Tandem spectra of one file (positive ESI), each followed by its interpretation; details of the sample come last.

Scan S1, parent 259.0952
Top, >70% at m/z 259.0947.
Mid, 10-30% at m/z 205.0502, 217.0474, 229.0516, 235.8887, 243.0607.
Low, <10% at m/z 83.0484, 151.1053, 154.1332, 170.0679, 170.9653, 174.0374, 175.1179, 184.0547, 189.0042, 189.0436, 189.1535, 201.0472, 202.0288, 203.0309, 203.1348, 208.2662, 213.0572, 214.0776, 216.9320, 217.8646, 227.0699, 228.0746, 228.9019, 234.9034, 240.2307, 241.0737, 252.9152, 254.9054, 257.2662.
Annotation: The ion is C15H15O4+. A better scan would help confirm this. RT = 11.3 min

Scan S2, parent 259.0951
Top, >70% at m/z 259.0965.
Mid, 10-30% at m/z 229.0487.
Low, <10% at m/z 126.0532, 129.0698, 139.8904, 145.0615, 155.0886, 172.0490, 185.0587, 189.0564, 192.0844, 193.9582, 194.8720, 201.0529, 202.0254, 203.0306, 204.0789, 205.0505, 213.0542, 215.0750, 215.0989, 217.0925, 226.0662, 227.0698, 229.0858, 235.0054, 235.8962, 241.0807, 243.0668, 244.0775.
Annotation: Tentatively Xanthoxyletin, COc1c2c(cc3oc(=O)ccc13)OC(C)(C)C=C2 or a related isomer (C15H14O4, [M+H]+). RT = 11.3 min

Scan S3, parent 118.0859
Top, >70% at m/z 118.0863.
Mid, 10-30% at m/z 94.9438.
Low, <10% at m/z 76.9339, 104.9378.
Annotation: The ion is C5H12NO2+. A better scan would help confirm this. RT = 11.0 min

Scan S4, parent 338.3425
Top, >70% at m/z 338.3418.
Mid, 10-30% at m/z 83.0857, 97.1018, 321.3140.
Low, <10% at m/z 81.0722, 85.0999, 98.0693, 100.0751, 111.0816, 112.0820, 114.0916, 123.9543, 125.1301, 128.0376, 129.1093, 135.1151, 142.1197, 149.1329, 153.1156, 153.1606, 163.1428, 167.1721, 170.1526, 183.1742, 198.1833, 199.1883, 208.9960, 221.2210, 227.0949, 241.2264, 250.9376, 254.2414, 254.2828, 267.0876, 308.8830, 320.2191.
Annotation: Tentatively the lipid FA 22:1 amide (C22H43NO, [M+H]+). RT = 11.3 min

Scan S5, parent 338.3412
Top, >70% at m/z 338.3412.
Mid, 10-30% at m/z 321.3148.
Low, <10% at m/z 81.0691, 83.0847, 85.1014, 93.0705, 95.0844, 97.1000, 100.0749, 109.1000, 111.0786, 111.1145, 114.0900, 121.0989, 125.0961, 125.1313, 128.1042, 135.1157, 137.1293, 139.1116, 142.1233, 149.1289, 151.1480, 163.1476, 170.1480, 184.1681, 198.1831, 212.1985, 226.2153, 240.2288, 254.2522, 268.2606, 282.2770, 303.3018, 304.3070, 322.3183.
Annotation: Tentatively the lipid FA 22:1 amide (C22H43NO, [M+H]+). (p = 0.50). RT = 11.4 min.
Peak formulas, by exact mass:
81.0691 = C6H9+
83.0847 = C6H11+
85.1014 = C6H13+
93.0705 = C7H9+
95.0844 = C7H11+
97.1000 = C7H13+
100.0749 = C5H10NO+
109.1000 = C8H13+
111.0786 = C7H11O+
114.0900 = C6H12NO+
125.0961 = C8H13O+
125.1313 = C9H17+
135.1157 = C10H15+
139.1116 = C9H15O+ (C13H29N lost)
142.1233 = C8H16NO+ (C14H28 lost)
151.1480 = C11H19+ (C11H25NO lost)
163.1476 = C12H19+ (C10H25NO lost)
184.1681 = C11H22NO+ (C11H22 lost)
198.1831 = C12H24NO+ (C10H20 lost)
212.1985 = C13H26NO+ (C9H18 lost)
226.2153 = C14H28NO+ (C8H16 lost)
268.2606 = C17H34NO+ (C5H10 lost)
282.2770 = C18H36NO+ (C4H8 lost)
303.3018 = C22H39+ (H2O + NH3 lost)
321.3148 = C22H41O+ (NH3 lost)
338.3412 = precursor

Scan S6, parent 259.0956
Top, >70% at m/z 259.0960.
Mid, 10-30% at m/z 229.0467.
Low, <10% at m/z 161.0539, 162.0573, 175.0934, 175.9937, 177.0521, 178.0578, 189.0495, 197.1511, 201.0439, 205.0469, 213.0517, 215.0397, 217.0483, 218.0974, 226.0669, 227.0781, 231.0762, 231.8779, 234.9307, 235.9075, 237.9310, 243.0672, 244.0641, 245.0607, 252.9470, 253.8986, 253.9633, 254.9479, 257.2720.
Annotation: The ion is C15H15O4+. A better scan would help confirm this. RT = 10.8 min

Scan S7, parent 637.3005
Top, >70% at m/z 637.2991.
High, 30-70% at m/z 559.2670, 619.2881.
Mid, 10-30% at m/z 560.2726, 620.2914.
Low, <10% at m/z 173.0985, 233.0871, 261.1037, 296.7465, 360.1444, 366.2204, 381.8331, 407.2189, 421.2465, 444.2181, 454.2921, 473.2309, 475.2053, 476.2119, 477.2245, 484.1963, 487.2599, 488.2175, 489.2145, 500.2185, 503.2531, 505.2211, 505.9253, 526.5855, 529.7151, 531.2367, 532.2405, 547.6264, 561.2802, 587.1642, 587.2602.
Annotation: Best ion formula, uncertain: C37H41N4O6+. A better scan would help confirm this. (p = 0.83). RT = 10.9 min.
Possible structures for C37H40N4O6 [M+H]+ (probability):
C=CC12C=C(C)C(O)(C=C3N=C(C=C4N=C(C=c5cc(C)c([nH]5)=C1)C(C)=C4C(=CCC=O)CC(=O)OC)C(CCC(=O)OC)=C3C)N2 0.07
C=CC12C=C(C=CCC=O)C(O)(C=C3N=C(C=C4N=C(C=c5cc(C)c([nH]5)=C1)C(C)=C4CCC(=O)OC)C(CCC(=O)OC)=C3C)N2 0.05
none of these 0.88
Peak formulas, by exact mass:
233.0871 = C7H13N4O5+
261.1037 = C17H13N2O+
360.1444 = C19H22NO6+
366.2204 = C27H28N+
531.2367 = C33H31N4O3+ (C4H10O3 lost)
532.2405 = C30H34N3O6+ (C7H7N lost)
559.2670 = C35H35N4O3+ (C2H6O3 lost)
587.2602 = C36H35N4O4+ (CH6O2 lost)
619.2881 = C37H39N4O5+ (H2O lost)
637.2991 = precursor

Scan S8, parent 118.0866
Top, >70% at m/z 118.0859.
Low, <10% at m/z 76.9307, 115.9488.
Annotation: The ion is C5H12NO2+. RT = 11.3 min

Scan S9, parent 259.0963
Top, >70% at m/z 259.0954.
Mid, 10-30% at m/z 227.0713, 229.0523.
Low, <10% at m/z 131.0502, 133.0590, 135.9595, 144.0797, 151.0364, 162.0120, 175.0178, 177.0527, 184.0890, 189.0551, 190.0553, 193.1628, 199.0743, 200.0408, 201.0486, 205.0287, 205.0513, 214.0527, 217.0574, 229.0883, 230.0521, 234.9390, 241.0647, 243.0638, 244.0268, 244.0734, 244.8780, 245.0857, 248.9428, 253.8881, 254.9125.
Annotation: The ion is C15H15O4+. RT = 11.4 min

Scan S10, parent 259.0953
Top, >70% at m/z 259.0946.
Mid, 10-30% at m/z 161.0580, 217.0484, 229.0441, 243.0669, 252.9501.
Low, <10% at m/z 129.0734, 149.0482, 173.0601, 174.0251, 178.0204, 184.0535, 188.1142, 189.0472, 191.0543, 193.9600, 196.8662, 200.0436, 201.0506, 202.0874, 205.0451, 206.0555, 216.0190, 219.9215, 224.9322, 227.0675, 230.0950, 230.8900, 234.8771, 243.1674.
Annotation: The ion is C15H15O4+. A better scan would help confirm this. RT = 11.3 min

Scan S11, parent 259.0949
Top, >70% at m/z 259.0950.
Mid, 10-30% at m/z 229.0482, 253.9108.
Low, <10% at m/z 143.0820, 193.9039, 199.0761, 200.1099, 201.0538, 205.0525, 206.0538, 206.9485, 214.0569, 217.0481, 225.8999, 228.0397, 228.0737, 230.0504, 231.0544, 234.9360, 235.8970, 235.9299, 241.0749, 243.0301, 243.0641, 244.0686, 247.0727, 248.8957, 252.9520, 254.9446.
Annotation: Best ion formula, uncertain: C15H15O4+. RT = 11.0 min

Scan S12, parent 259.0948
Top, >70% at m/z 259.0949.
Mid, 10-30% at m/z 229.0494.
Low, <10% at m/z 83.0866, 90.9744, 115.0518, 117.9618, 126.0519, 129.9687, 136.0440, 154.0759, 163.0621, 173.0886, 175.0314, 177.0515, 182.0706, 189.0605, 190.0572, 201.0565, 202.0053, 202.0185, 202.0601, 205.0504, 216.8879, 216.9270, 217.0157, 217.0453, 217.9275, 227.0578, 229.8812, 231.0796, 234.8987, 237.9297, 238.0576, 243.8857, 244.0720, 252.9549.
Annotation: The ion is C15H15O4+. A better scan would help confirm this. RT = 11.2 min

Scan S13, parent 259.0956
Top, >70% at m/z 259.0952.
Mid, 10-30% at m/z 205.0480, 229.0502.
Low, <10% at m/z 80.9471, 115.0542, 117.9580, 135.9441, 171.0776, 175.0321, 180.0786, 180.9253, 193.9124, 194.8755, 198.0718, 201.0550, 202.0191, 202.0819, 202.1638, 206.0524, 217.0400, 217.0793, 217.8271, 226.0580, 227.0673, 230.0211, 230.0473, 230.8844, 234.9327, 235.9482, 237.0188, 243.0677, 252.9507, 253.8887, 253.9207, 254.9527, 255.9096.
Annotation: Best ion formula, uncertain: C15H15O4+. RT = 10.8 min

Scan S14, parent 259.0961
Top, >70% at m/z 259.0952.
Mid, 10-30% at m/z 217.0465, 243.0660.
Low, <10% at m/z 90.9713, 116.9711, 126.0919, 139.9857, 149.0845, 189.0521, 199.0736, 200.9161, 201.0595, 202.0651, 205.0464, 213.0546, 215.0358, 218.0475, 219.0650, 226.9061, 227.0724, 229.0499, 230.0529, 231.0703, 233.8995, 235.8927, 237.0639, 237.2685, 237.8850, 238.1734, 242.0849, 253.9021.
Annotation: C15H15O4+; most likely C15H14O4 as [M+H]+. No structure assigned. RT = 11.4 min

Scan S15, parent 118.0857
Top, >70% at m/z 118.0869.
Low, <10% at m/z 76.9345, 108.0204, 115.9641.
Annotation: Best ion formula, uncertain: C5H12NO2+. RT = 10.9 min

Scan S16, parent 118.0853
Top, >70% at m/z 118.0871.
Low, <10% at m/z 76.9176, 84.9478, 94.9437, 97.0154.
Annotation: The ion is C5H12NO2+. A better scan would help confirm this. RT = 11.0 min

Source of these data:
Source: Citrus sinensis
Mass spectrometer: maXis 4G
Preparation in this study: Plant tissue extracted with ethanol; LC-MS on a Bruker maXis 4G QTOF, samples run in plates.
Hlb disease rating: 3
Strain: Temple
Genotype: rootstock: Cleopatra Mandarin
Material: Budwood
Project: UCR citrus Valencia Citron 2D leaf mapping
